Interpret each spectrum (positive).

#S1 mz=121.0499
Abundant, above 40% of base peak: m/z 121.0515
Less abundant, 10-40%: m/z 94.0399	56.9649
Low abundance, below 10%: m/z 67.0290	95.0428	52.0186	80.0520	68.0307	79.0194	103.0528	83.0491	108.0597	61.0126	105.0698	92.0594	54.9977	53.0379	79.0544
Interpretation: Losses from the precursor: HCN to 94.0399. Main product ions: 94.0399 C4H4N3+, 67.0290 C3H3N2+, 52.0186 C3H2N+. Tentatively Purine, c1ncc2nc[nH]c2n1 (C5H4N4, [M+H]+). Retention time: 4.5 min.
Chance of each structure for C5H4N4 [M+H]+: 0.70 Purine, c1ncc2nc[nH]c2n1 | 0.03 2,4,7,8-tetrazabicyclo[4.2.1]nona-1(8),2,4,6(9)-tetraene, C1=NC=Nc2cc1[nH]n2 | 0.27 other

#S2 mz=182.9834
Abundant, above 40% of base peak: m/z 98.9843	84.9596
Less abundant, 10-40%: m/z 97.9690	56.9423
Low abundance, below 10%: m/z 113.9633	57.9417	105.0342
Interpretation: Reads as inorganic or metal-containing ion. Retention time: 4.5 min.

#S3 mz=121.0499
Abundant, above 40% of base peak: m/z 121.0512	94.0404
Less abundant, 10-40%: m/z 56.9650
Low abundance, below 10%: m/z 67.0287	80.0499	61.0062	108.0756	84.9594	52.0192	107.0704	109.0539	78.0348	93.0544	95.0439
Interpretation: Losses from the precursor: HCN to 94.0404. Best ion formula, uncertain: C5H5N4+. The call may need more than this one scan. Retention time: 4.6 min.
Chance of each structure for C5H4N4 [M+H]+: 0.51 Purine, c1ncc2nc[nH]c2n1 | 0.49 other

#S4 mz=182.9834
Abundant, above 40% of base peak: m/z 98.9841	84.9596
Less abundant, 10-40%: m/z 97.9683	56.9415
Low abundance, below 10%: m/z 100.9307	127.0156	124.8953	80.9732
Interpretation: Reads as inorganic or metal-containing ion. Retention time: 4.6 min.

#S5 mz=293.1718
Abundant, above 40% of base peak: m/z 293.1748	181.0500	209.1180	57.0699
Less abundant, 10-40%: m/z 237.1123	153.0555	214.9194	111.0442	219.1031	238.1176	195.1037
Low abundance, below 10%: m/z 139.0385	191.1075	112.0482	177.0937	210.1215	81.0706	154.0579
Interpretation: Losses from the precursor: C4H8 to 237.1123. Tentative formulas, best first: C17H25O4+ (score 0.76, explains 64%). The first would be C17H24O4 as [M+H]+. Under C17H25O4+: fragments: 209.1180 C12H17O3+, 181.0500 C9H9O4+, 57.0699 C4H9+. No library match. Retention time: 4.6 min.

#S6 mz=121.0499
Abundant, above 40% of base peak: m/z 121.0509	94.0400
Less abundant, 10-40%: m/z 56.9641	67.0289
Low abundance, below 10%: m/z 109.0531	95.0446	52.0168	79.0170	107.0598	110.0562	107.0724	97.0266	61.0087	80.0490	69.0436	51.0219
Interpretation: Losses from the precursor: HCN to 94.0400. Ion C5H5N4+, likely [M+H]+ of C5H4N4; structure open. The call may need more than this one scan. Retention time: 4.6 min.
Chance of each structure for C5H4N4 [M+H]+: 0.51 Purine, c1ncc2nc[nH]c2n1 | 0.49 other

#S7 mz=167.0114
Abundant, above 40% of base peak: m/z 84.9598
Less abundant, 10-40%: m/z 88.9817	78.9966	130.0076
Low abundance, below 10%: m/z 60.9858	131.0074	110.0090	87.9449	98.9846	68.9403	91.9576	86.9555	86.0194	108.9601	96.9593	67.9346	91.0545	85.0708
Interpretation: Reads as inorganic or metal-containing ion. Retention time: 4.7 min.

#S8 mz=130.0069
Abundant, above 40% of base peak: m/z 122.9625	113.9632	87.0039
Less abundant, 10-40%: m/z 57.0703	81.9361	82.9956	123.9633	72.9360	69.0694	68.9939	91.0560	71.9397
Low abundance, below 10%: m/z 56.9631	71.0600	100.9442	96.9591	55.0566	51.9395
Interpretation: Probably not a sample metabolite as such: iron adduct ion, FeC4H10O+. Retention time: 4.7 min.

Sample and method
Species: Streptomyces sp.
Study design: An endophytic Streptomyces strain from Citrus was cultured in two media and analysed by LC-MS for molecular networking. Culture broth (Meio) and mycelium (Micelio) extracts, some with XAD resin, were compared.
Material: culture broth
Strain: CBMAI 2043
Data set: Endophytic Streptomyces sp. CBMAI 2043
Keywords: Streptomyces, endophytic, Citrus
MassIVE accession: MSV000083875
